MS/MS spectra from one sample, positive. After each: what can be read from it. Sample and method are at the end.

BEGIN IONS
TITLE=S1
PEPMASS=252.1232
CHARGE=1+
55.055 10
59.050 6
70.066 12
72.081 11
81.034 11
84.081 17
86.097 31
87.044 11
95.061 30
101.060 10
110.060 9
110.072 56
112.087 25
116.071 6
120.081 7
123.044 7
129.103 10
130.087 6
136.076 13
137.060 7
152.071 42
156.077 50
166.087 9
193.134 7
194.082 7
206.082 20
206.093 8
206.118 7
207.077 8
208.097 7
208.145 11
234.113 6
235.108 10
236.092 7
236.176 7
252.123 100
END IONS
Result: Ion C13H18NO4+, likely [M+H]+ of C13H17NO4; structure open. (p = 0.82). Eluted at 75 s.
Annotated peaks: 55.055 C4H7+ | 59.050 C3H7O+ | 70.066 C4H8N+ | 72.081 C4H10N+ | 81.034 C5H5O+ | 84.081 C5H10N+ | 86.097 C5H12N+ | 87.044 C4H7O2+ | 101.060 C5H9O2+ | 110.060 C6H8NO+ | 116.071 C5H10NO2+ | 120.081 C8H10N+ | 123.044 C7H7O2+ | 130.087 C6H12NO2+ | 136.076 C8H10NO+ | 137.060 C8H9O2+ | 152.071 C8H10NO2+ | 166.087 C9H12NO2+ | 194.082 C10H12NO3+ | 206.082 C11H12NO3+ | 206.118 C12H16NO2+ | 208.097 C11H14NO3+ | 234.113 C13H16NO3+ | 236.092 C12H14NO4+ | 252.123 C13H18NO4+ precursor

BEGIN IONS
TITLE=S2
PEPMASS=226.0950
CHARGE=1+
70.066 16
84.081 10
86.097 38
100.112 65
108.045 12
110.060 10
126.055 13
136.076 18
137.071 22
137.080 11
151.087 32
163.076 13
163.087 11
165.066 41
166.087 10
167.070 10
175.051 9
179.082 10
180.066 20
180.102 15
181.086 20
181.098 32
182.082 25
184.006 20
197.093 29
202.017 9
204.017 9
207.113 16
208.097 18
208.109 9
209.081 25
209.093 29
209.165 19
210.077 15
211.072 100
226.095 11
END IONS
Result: By mass alone: 151.087 C8H11N2O+, 137.071 C7H9N2O+, 136.076 C8H10NO+, 110.060 C6H8NO+, 108.045 C6H6NO+, 86.097 C5H12N+, 84.081 C5H10N+, 70.066 C4H8N+. Commonly read as 136.076 (tyrosine immonium), 86.097 (leucine or isoleucine immonium), 70.066 (proline immonium), though other structures fit. Eluted at 75 s.

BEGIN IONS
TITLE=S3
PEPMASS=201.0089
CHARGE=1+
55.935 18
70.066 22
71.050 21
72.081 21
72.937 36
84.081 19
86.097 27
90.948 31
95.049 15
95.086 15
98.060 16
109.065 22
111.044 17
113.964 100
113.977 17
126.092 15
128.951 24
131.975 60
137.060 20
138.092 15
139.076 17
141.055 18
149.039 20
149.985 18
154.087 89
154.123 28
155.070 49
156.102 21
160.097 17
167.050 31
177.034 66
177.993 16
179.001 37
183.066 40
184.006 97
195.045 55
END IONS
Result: Likely iron adduct ion: FeC7H10N2Na+. (p = 0.91). Eluted at 76 s.

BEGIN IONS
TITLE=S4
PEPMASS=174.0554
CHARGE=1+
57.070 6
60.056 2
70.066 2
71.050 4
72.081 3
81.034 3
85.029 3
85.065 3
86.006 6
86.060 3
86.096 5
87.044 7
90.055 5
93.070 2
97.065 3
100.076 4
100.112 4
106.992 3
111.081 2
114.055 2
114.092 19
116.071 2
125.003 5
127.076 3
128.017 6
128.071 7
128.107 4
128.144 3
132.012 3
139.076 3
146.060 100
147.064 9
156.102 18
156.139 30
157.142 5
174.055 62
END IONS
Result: Ion C10H8NO2+, likely [M+H]+ of C10H7NO2; structure open. (p = 0.82). Eluted at 76 s.
Annotated peaks: 146.060 C9H8NO+ | 174.055 C10H8NO2+ precursor

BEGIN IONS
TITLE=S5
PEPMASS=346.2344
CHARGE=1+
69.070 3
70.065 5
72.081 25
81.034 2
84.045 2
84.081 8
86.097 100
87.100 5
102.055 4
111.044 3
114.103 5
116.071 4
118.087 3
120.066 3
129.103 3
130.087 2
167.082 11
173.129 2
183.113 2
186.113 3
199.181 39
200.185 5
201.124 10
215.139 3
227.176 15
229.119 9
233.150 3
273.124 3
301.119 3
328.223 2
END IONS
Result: Tentatively Leu-Leu-Thr, CC(C)CC(N)C(=O)NC(CC(C)C)C(=O)NC(C(=O)O)C(C)O or a related isomer (C16H31N3O5, [M+H]+). Class: Polypeptides. (p = 0.50). Eluted at 76 s.
Annotated peaks: 70.065 C4H8N+ | 72.081 C4H10N+ | 84.081 C5H10N+ | 86.097 C5H12N+ | 102.055 C4H8NO2+ | 114.103 C5H12N3+ | 116.071 C5H10NO2+ | 167.082 C8H11N2O2+ | 199.181 C11H23N2O+ | 201.124 C9H17N2O3+ | 227.176 C12H23N2O2+ | 229.119 C10H17N2O4+

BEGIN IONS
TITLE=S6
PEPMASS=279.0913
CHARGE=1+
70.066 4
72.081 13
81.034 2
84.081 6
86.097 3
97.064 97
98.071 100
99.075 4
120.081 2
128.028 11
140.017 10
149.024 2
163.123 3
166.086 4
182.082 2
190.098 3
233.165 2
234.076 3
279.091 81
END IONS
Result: Tentative composition C12H15N4O2S+. (p = 0.76). Eluted at 77 s.
Annotated peaks: 70.066 C4H8N+ | 72.081 C4H10N+ | 84.081 C5H10N+ | 98.071 C4H8N3+ | 128.028 C4H6N3S+ | 140.017 C6H6NOS+ | 279.091 C12H15N4O2S+ precursor

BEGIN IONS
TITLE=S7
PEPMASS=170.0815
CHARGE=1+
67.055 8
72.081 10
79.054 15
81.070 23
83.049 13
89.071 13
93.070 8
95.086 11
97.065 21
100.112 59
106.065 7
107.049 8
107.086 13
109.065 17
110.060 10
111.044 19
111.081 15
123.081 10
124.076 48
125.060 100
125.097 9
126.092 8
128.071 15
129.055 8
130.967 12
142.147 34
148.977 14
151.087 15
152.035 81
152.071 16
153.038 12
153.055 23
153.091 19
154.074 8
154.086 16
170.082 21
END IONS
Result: Tentative composition C8H12NO3+. (p = 0.81). Eluted at 78 s.
Annotated peaks: 67.055 C5H7+ | 72.081 C4H10N+ | 79.054 C6H7+ | 81.070 C6H9+ | 83.049 C5H7O+ | 93.070 C7H9+ | 95.086 C7H11+ | 97.065 C6H9O+ | 106.065 C7H8N+ | 107.049 C7H7O+ | 109.065 C7H9O+ | 110.060 C6H8NO+ | 111.044 C6H7O2+ | 111.081 C7H11O+ | 124.076 C7H10NO+ | 125.060 C7H9O2+ | 126.092 C7H12NO+ | 128.071 C6H10NO2+ | 129.055 C6H9O3+ | 152.071 C8H10NO2+ | 153.055 C8H9O3+ | 170.082 C8H12NO3+ precursor

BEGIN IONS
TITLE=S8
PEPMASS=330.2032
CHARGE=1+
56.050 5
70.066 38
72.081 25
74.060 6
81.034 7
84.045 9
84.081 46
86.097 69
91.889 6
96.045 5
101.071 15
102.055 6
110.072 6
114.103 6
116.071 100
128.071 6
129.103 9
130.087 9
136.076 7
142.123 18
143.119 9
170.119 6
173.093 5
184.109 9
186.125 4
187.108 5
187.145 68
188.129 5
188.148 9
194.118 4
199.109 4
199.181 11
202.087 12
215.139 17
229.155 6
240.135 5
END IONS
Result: Ion C15H28N3O5+, likely [M+H]+ of C15H27N3O5; structure open. Class: Carboxylic acids and derivatives. (p = 0.97). Eluted at 78 s.
Structure candidates for C15H27N3O5 [M+H]+, most likely first: Thr-Ile-Pro, CCC(C)C(NC(=O)C(N)C(C)O)C(=O)N1CCCC1C(=O)O (0.10) | Thr-Leu-Pro, CC(C)CC(NC(=O)C(N)C(C)O)C(=O)N1CCCC1C(=O)O (0.07) | something else (0.83)
Annotated peaks: 56.050 C3H6N+ | 70.066 C4H8N+ | 72.081 C4H10N+ | 74.060 C3H8NO+ | 81.034 C5H5O+ | 84.045 C4H6NO+ | 84.081 C5H10N+ | 86.097 C5H12N+ | 96.045 C5H6NO+ | 101.071 C4H9N2O+ | 102.055 C4H8NO2+ | 110.072 C5H8N3+ | 114.103 C5H12N3+ | 116.071 C5H10NO2+ | 128.071 C6H10NO2+ | 129.103 C6H13N2O+ | 130.087 C6H12NO2+ | 136.076 C8H10NO+ | 142.123 C8H16NO+ | 143.119 C7H15N2O+ | 170.119 C9H16NO2+ | 173.093 C7H13N2O3+ | 184.109 C8H14N3O2+ | 186.125 C8H16N3O2+ | 187.108 C8H15N2O3+ | 187.145 C9H19N2O2+ | 188.129 C9H18NO3+ | 194.118 C11H16NO2+ | 199.109 C9H15N2O3+ | 199.181 C11H23N2O+ | 202.087 C12H12NO2+ | 215.139 C10H19N2O3+ | 229.155 C11H21N2O3+ | 240.135 C11H18N3O3+

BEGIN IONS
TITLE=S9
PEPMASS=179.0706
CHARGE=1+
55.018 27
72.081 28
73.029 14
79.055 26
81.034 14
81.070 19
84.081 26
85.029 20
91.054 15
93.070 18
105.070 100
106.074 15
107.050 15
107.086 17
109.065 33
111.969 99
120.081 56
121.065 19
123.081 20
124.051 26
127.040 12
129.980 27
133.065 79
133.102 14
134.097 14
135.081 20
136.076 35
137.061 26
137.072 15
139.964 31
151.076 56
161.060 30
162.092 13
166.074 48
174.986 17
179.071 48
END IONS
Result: Losses from the precursor: H2O to 161.060, CO to 151.076, CH2O2 to 133.065, C2H2O3 to 105.070. By mass alone: 151.076 C9H11O2+, 137.072 C7H9N2O+, 137.061 C8H9O2+, 135.081 C9H11O+, 127.040 C6H7O3+, 124.051 C5H6N3O+, 123.081 C8H11O+, 121.065 C8H9O+, 109.065 C7H9O+, 107.086 C8H11+, 107.050 C7H7O+, 105.070 C8H9+, 93.070 C7H9+, 91.054 C7H7+, 85.029 C4H5O2+, 81.070 C6H9+, 81.034 C5H5O+, 79.055 C6H7+, 73.029 C3H5O2+, 72.081 C4H10N+, 55.018 C3H3O+. Commonly read as 91.054 (benzyl or tropylium), though other structures fit. Eluted at 79 s.

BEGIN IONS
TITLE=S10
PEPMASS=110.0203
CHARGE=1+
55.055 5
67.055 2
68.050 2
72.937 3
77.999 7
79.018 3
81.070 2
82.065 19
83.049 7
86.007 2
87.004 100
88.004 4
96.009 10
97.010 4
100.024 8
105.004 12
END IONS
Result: Likely magnesium adduct ion: MgC2H4N3O+. (p = 0.91). Eluted at 79 s.

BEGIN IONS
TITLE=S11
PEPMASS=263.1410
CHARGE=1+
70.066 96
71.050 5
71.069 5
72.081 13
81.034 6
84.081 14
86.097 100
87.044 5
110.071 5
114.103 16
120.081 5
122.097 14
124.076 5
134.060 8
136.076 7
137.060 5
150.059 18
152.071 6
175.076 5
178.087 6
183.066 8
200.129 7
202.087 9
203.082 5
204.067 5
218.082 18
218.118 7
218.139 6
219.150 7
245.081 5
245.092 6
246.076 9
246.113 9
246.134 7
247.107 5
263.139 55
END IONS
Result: By mass alone: 152.071 C8H10NO2+, 136.076 C8H10NO+, 124.076 C7H10NO+, 122.097 C8H12N+, 87.044 C4H7O2+, 86.097 C5H12N+, 84.081 C5H10N+, 81.034 C5H5O+, 72.081 C4H10N+, 70.066 C4H8N+. Commonly read as 86.097 (leucine or isoleucine immonium), 70.066 (proline immonium), though other structures fit. Eluted at 80 s.

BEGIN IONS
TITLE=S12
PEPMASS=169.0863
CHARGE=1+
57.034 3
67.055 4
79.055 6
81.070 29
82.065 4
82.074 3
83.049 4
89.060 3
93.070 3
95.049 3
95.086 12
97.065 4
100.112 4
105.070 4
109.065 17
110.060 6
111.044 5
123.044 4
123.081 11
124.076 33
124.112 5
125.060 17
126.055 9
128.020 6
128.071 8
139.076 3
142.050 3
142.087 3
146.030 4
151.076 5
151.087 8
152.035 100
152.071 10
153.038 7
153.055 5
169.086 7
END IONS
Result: Ion C9H13O3+, likely [M+H]+ of C9H12O3; structure open. Some main peaks are unassigned, so the spectrum may be mixed. Eluted at 80 s.

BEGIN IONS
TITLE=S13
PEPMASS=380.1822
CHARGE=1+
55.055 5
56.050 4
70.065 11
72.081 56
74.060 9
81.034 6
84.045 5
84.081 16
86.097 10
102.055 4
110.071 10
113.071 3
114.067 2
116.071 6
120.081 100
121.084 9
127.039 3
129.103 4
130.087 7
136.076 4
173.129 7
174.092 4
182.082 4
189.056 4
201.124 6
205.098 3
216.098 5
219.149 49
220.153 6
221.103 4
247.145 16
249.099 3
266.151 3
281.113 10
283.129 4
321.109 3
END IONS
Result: Ion C18H26N3O6+, likely [M+H]+ of C18H25N3O6; structure open. (p = 0.84). Eluted at 81 s.
Structure candidates for C18H25N3O6 [M+H]+, most likely first: Val-Phe-Asp, CC(C)C(N)C(=O)NC(Cc1ccccc1)C(=O)NC(CC(=O)O)C(=O)O (0.10) | something else (0.90)
Annotated peaks: 55.055 C4H7+ | 56.050 C3H6N+ | 70.065 C4H8N+ | 72.081 C4H10N+ | 74.060 C3H8NO+ | 81.034 C5H5O+ | 84.045 C4H6NO+ | 84.081 C5H10N+ | 86.097 C5H12N+ | 110.071 C5H8N3+ | 116.071 C5H10NO2+ | 120.081 C8H10N+ | 130.087 C6H12NO2+ | 136.076 C8H10NO+ | 173.129 C8H17N2O2+ | 182.082 C9H12NO3+ | 201.124 C9H17N2O3+ | 216.098 C8H14N3O4+ | 219.149 C13H19N2O+ | 221.103 C9H17O6+ | 247.145 C14H19N2O2+ | 281.113 C13H17N2O5+

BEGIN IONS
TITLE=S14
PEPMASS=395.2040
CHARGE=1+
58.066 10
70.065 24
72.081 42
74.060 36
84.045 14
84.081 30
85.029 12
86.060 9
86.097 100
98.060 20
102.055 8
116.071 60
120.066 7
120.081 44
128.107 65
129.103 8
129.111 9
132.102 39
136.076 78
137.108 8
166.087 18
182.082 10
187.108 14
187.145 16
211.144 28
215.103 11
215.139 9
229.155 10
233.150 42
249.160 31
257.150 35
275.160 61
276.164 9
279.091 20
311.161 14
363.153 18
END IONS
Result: Tentative composition C16H31N2O9+. (p = 0.64). Eluted at 81 s.
Annotated peaks: 58.066 C3H8N+ | 70.065 C4H8N+ | 72.081 C4H10N+ | 74.060 C3H8NO+ | 84.045 C4H6NO+ | 84.081 C5H10N+ | 85.029 C4H5O2+ | 86.060 C4H8NO+ | 86.097 C5H12N+ | 98.060 C5H8NO+ | 102.055 C4H8NO2+ | 116.071 C5H10NO2+ | 120.066 C4H10NO3+ | 120.081 C8H10N+ | 128.107 C7H14NO+ | 129.103 C6H13N2O+ | 132.102 C6H14NO2+ | 136.076 C8H10NO+ | 137.108 C8H13N2+ | 166.087 C9H12NO2+ | 182.082 C9H12NO3+ | 187.108 C8H15N2O3+ | 187.145 C9H19N2O2+ | 211.144 C11H19N2O2+ | 215.103 C9H15N2O4+ | 215.139 C10H19N2O3+ | 229.155 C11H21N2O3+ | 233.150 C10H21N2O4+ | 249.160 C14H21N2O2+ | 257.150 C12H21N2O4+ | 275.160 C12H23N2O5+ | 311.161 C15H23N2O5+ | 363.153 C15H25NO9+•

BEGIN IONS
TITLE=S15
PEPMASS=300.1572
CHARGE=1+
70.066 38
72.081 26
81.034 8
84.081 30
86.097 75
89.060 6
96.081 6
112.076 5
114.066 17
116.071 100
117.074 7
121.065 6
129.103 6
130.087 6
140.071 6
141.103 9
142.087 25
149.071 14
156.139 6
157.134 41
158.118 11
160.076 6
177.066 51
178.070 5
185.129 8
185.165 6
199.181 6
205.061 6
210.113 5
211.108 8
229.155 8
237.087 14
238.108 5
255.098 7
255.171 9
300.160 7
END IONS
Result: By mass alone: 158.118 C8H16NO2+, 157.134 C8H17N2O+, 156.139 C9H18NO+, 142.087 C7H12NO2+, 141.103 C7H13N2O+, 140.071 C7H10NO2+, 130.087 C6H12NO2+, 129.103 C6H13N2O+, 121.065 C8H9O+, 116.071 C5H10NO2+, 114.066 C4H8N3O+, 96.081 C6H10N+, 89.060 C4H9O2+, 86.097 C5H12N+, 84.081 C5H10N+, 81.034 C5H5O+, 72.081 C4H10N+, 70.066 C4H8N+. Commonly read as 86.097 (leucine or isoleucine immonium), 84.081 (lysine or pipecolate immonium), 70.066 (proline immonium), though other structures fit. Eluted at 83 s.

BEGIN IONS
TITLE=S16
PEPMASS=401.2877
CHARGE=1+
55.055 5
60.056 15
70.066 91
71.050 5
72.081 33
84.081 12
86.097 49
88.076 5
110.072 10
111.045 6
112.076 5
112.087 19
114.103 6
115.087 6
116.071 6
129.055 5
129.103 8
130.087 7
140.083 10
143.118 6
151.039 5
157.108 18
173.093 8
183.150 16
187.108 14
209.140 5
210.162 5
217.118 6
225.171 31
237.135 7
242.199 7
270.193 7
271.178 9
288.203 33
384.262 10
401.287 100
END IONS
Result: Tentatively Arg-Ile-Ile, CCC(C)C(NC(=O)C(NC(=O)C(N)CCCN=C(N)N)C(C)CC)C(=O)O or a related isomer (C18H36N6O4, [M+H]+). Class: Polypeptides. (p = 0.52). Eluted at 83 s.
Structure candidates for C18H36N6O4 [M+H]+, most likely first: Arg-Ile-Ile, CCC(C)C(NC(=O)C(NC(=O)C(N)CCCN=C(N)N)C(C)CC)C(=O)O (0.05) | Arg-Leu-Leu, CC(C)CC(NC(=O)C(CC(C)C)NC(=O)C(N)CCCN=C(N)N)C(=O)O (0.05) | Arg-Leu-Ile, CCC(C)C(NC(=O)C(CC(C)C)NC(=O)C(N)CCCN=C(N)N)C(=O)O (0.04) | something else (0.86)
Annotated peaks: 55.055 C4H7+ | 70.066 C4H8N+ | 71.050 C4H7O+ | 72.081 C4H10N+ | 84.081 C5H10N+ | 86.097 C5H12N+ | 88.076 C4H10NO+ | 110.072 C5H8N3+ | 111.045 C6H7O2+ | 112.076 C6H10NO+ | 112.087 C5H10N3+ | 114.103 C5H12N3+ | 115.087 C5H11N2O+ | 116.071 C5H10NO2+ | 129.055 C6H9O3+ | 129.103 C6H13N2O+ | 130.087 C6H12NO2+ | 140.083 C6H10N3O+ | 143.118 C7H15N2O+ | 151.039 C8H7O3+ | 157.108 C6H13N4O+ | 173.093 C7H13N2O3+ | 183.150 C10H19N2O+ | 187.108 C8H15N2O3+ | 209.140 C10H17N4O+ | 217.118 C9H17N2O4+ | 225.171 C11H21N4O+ | 242.199 C11H24N5O+ | 270.193 C12H24N5O2+ | 271.178 C12H23N4O3+ | 288.203 C12H26N5O3+ | 384.262 C18H34N5O4+ | 401.287 C18H37N6O4+ precursor

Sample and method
Sample origin: Homo sapiens
Mass spectrometer: Q Exactive
Preparation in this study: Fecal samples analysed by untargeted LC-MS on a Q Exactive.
Clinical group: inflammatory bowel disease
Material: feces
Title: IBD Stool Samples Metabolomics
